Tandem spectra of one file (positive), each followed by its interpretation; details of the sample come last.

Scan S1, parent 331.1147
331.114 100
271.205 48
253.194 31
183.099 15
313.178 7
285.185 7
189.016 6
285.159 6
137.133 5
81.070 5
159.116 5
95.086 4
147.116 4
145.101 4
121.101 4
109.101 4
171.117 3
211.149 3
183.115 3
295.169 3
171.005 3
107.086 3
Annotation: Composition C16H20NaO6+; not identified further. This ion alone may not settle the call. tR 13.5 min.

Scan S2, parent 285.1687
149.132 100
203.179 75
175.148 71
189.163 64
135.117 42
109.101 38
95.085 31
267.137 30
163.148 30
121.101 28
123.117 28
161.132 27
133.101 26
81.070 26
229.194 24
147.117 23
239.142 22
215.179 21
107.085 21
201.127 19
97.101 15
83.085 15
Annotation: Mass differences fit C6H10O5 to 123.117. Formula candidates: C15H25O5+ (score 0.71, explains 83%). If C15H25O5+: fragment formulas: 201.127 C14H17O+, 189.163 C14H21+, 175.148 C13H19+, 163.148 C12H19+, 161.132 C12H17+, 149.132 C11H17+, 147.117 C11H15+, 135.117 C10H15+, 133.101 C10H13+, 123.117 C9H15+, 121.101 C9H13+, 109.101 C8H13+, 107.085 C8H11+, 97.101 C7H13+, 95.085 C7H11+, 83.085 C6H11+, 81.070 C6H9+. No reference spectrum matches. tR 13.5 min.

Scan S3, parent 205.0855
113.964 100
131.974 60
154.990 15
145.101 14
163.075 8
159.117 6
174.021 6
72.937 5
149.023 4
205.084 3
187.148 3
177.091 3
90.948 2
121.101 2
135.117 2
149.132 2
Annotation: Tentative composition C12H13O3+. This spectrum alone may not be enough to confirm it. Much of the strong signal is not assigned to this ion. tR 13.6 min.

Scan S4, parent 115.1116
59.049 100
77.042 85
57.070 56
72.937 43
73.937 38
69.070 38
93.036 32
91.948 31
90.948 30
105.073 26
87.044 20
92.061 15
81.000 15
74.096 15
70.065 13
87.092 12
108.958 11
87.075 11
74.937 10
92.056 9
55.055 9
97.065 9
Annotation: Mass differences fit C2H6O to 69.070, C4H8 to 59.049. By mass alone: 87.092 C4H11N2+, 74.096 C4H12N+, 70.065 C4H8N+, 69.070 C5H9+, 59.049 C3H7O+, 57.070 C4H9+, 55.055 C4H7+. No formula scored well. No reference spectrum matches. tR 13.5 min.

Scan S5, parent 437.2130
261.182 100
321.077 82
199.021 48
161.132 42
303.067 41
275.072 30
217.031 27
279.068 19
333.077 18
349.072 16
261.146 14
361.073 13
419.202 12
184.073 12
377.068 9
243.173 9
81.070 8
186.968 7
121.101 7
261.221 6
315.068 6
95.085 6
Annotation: Mass differences fit H2O to 419.202, C6H8O6 to 261.182. By mass alone: 161.132 C12H17+, 121.101 C9H13+, 95.085 C7H11+, 81.070 C6H9+. No formula scored well. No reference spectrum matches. tR 13.5 min.

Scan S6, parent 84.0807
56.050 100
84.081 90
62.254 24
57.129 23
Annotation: C5H10N+; most likely C5H9N as [M+H]+. No structure assigned. A better scan would help confirm this. tR 13.5 min.
Ranked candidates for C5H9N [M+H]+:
- Pentanenitrile, CCCCC#N: 0.29
- 2-Methylbutyronitrile, CCC(C)C#N: 0.05
- 1-methyl-1-azaspiro[2.2]pentane, CN1CC12CC2: 0.03
- something else: 0.63
Fragment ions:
- m/z 84.081 C5H10N+ precursor
- m/z 56.050 C3H6N+ (loss of C2H4)

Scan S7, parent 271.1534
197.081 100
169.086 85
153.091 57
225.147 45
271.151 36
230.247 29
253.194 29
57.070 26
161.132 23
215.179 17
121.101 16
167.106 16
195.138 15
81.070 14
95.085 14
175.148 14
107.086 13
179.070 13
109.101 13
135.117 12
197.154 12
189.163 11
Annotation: C14H23O5+; most likely C14H22O5 as [M+H]+. No structure assigned. tR 13.5 min.
Fragment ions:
- m/z 271.151 C14H23O5+ precursor
- m/z 197.154 C12H21O2+ (loss of C2H2O3)
- m/z 197.081 C10H13O4+ (loss of C4H10O)
- m/z 195.138 C12H19O2+ (loss of C2H4O3)
- m/z 175.148 C13H19+ (loss of CH4O5)
- m/z 169.086 C9H13O3+
- m/z 167.106 C10H15O2+
- m/z 161.132 C12H17+
- m/z 153.091 C9H13O2+
- m/z 135.117 C10H15+
- m/z 121.101 C9H13+
- m/z 109.101 C8H13+
- m/z 107.086 C8H11+
- m/z 95.085 C7H11+
- m/z 81.070 C6H9+
- m/z 57.070 C4H9+

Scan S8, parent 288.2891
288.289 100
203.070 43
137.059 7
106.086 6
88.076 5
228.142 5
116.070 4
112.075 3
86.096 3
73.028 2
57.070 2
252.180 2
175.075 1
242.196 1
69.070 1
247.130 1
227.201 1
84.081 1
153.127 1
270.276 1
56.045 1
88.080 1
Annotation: Composition C17H38NO2+; not identified further. tR 13.5 min.

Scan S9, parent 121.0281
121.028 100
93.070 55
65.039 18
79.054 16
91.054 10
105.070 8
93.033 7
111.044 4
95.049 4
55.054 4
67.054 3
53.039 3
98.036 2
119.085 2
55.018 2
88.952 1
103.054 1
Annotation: Composition C7H5O2+; not identified further. tR 13.6 min.

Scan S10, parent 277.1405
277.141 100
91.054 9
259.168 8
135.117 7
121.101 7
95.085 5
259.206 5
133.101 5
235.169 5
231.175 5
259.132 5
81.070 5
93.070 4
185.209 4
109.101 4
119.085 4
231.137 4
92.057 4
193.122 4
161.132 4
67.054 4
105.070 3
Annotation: Tentative composition C14H22NaO4+. tR 13.5 min.
Fragment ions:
- m/z 277.141 C14H22NaO4+ precursor
- m/z 193.122 C12H17O2+ (loss of C2H5NaO2)
- m/z 161.132 C12H17+
- m/z 135.117 C10H15+
- m/z 133.101 C10H13+
- m/z 121.101 C9H13+
- m/z 119.085 C9H11+
- m/z 109.101 C8H13+
- m/z 105.070 C8H9+
- m/z 95.085 C7H11+
- m/z 93.070 C7H9+
- m/z 91.054 C7H7+
- m/z 81.070 C6H9+
- m/z 67.054 C5H7+

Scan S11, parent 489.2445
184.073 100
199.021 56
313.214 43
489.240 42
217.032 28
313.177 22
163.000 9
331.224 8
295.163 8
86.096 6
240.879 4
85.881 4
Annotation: Mass differences fit C6H8O6 to 313.214. By mass alone: 86.096 C5H12N+. No formula scored well. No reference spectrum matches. tR 13.5 min.

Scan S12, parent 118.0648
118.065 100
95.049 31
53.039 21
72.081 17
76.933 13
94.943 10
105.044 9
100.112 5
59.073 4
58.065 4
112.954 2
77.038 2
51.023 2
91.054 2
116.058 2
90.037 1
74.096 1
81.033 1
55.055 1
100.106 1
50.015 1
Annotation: Composition C8H8N+; not identified further. tR 13.5 min.

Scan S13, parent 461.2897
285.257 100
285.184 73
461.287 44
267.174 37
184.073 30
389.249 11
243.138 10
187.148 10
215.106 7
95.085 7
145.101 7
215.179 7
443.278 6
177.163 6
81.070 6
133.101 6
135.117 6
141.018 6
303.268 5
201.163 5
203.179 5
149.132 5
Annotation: Tentative composition C27H41O6+. This ion alone may not settle the call. tR 13.6 min.
Fragment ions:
- m/z 461.287 C27H41O6+ precursor
- m/z 443.278 C27H39O5+ (loss of H2O)
- m/z 303.268 C21H35O+
- m/z 285.257 C21H33+
- m/z 285.184 C19H25O2+
- m/z 267.174 C19H23O+
- m/z 243.138 C16H19O2+
- m/z 215.179 C16H23+
- m/z 215.106 C14H15O2+
- m/z 203.179 C15H23+
- m/z 201.163 C15H21+
- m/z 187.148 C14H19+
- m/z 184.073 C9H12O4+•
- m/z 177.163 C13H21+
- m/z 149.132 C11H17+
- m/z 145.101 C11H13+
- m/z 141.018 C6H5O4+
- m/z 135.117 C10H15+
- m/z 133.101 C10H13+
- m/z 95.085 C7H11+
- m/z 81.070 C6H9+

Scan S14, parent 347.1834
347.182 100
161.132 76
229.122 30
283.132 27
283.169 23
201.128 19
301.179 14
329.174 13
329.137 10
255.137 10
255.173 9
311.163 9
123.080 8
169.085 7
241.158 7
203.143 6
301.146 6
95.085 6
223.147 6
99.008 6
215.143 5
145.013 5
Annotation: Mass differences fit H2O to 329.174, 2 H2O to 311.163. Formula candidates: C20H27O5+ (score 0.87, explains 84%). If C20H27O5+: fragments: 329.174 C20H25O4+, 311.163 C20H23O3+, 301.179 C19H25O3+, 283.169 C19H23O2+, 283.132 C18H19O3+, 255.137 C17H19O2+, 241.158 C17H21O+, 229.122 C15H17O2+, 215.143 C15H19O+, 203.143 C14H19O+, 201.128 C14H17O+, 169.085 C9H13O3+, 161.132 C12H17+, 145.013 C5H5O5+, 123.080 C8H11O+, 99.008 C4H3O3+, 95.085 C7H11+. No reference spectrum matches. tR 13.5 min.

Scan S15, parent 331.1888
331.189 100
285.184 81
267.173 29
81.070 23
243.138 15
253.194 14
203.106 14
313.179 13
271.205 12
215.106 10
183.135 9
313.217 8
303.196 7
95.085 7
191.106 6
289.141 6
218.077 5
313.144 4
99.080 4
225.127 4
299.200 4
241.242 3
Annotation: [M+H]+ of C20H26O4, probably Carnosol, CC(C)c1cc2c(c(O)c1O)C13CCCC(C)(C)C1CC2OC3=O. tR 13.6 min.
Ranked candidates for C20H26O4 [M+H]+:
- Carnosol, CC(C)c1cc2c(c(O)c1O)C13CCCC(C)(C)C1CC2OC3=O: 0.78
- something else: 0.22
Fragment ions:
- m/z 331.189 C20H27O4+ precursor
- m/z 313.179 C20H25O3+ (loss of H2O)
- m/z 285.184 C19H25O2+ (loss of CH2O2)
- m/z 267.173 C19H23O+ (loss of CH2O2 + H2O)
- m/z 253.194 C19H25+ (loss of CH2O4)
- m/z 243.138 C16H19O2+ (loss of C4H8O2)
- m/z 225.127 C16H17O+
- m/z 215.106 C14H15O2+
- m/z 203.106 C13H15O2+
- m/z 191.106 C12H15O2+
- m/z 99.080 C6H11O+
- m/z 95.085 C7H11+
- m/z 81.070 C6H9+

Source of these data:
Organism: Homo sapiens
Preparation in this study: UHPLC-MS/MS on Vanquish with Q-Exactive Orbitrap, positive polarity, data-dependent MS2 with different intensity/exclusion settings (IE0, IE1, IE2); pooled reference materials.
Sample metadata: method: LC-MS/MS positive, data-dependent MS2 setting IE2; treatment: smokers; material: urine
Study: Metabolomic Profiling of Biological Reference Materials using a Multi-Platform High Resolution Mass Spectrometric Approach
Keywords: Metabolomics, Biofluid
Accession: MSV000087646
